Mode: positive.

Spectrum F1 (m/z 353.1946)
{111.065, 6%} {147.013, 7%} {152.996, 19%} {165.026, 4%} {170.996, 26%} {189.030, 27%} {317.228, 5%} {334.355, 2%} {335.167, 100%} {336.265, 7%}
Ion formula C19H29O6+; adduct and structure open. This scan alone may not settle the call. Some main peaks are unassigned, so the spectrum may be mixed. Elutes at 8.0 min.

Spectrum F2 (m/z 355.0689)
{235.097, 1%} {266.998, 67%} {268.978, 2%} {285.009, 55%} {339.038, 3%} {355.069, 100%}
Reads as siloxane background ion. (p = 0.95). Elutes at 8.0 min.

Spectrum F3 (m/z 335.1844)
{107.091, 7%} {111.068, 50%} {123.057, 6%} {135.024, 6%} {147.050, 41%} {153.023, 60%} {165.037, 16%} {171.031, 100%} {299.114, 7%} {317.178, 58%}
Ion formula C19H27O5+; adduct and structure open. Another ion of the same compound would help confirm this. Some main peaks are unassigned, so the spectrum may be mixed. Elutes at 7.9 min.

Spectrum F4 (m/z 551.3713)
{135.116, 16%} [C10H15+] {275.127, 17%} [C16H19O4+] {293.138, 100%} [C16H21O5+] {341.174, 20%} [C21H25O4+] {343.189, 13%} [C21H27O4+] {357.205, 14%} [C22H29O4+] {359.184, 29%} [C21H27O5+] {397.236, 16%} [C25H33O4+] {415.247, 16%} [C25H35O5+] {483.309, 23%} [C30H43O5+ loss of C5H8]
Best ion formula, uncertain: C35H51O5+. Class: Prenol lipids. (p = 0.76). Elutes at 8.0 min.

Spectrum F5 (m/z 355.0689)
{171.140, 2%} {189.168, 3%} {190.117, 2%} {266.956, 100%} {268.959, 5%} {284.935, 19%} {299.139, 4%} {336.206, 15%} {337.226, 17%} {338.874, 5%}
Reads as inorganic or metal-containing ion. (p = 0.80). Elutes at 8.0 min.

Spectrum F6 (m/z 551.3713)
{293.133, 10%} [C23H17+] {357.225, 8%} {359.210, 6%} {361.176, 9%} {415.256, 19%} {417.223, 22%} {427.242, 13%} {465.293, 11%} {483.325, 100%} [C34H43O2+ loss of CH8O3] {533.357, 35%}
Best ion formula, uncertain: C35H51O5+. This scan alone may not settle the call. (p = 0.75). Elutes at 8.1 min.

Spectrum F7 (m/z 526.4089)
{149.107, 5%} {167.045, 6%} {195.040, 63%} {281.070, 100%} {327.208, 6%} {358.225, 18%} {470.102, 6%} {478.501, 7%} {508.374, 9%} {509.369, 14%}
Best ion formula, uncertain: C30H56NO6+. This scan alone may not settle the call. Elutes at 8.0 min.

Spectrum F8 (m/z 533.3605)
{221.080, 32%} [C12H13O4+] {257.116, 11%} [C16H17O3+] {259.096, 33%} [C15H15O4+] {275.127, 18%} [C16H19O4+] {277.143, 37%} [C16H21O4+] {283.132, 17%} [C18H19O3+] {323.163, 25%} [C21H23O3+] {339.194, 14%} [C22H27O3+] {341.174, 100%} [C21H25O4+] {409.236, 19%} [C26H33O4+]
Best ion formula, uncertain: C35H49O4+. Another ion of the same compound would help confirm this. (p = 0.54). Elutes at 8.0 min.

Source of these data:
Source given for the study: soil microbial community
Acquired on: LTQ Orbitrap Velos Pro
Sample metadata: method: LC-MS/MS positive mode, reversed-phase lipidomics; material: arid grassland soil; time: 180 min after wet-up; treatment: rewetting with water to 19% gravimetric water
Project: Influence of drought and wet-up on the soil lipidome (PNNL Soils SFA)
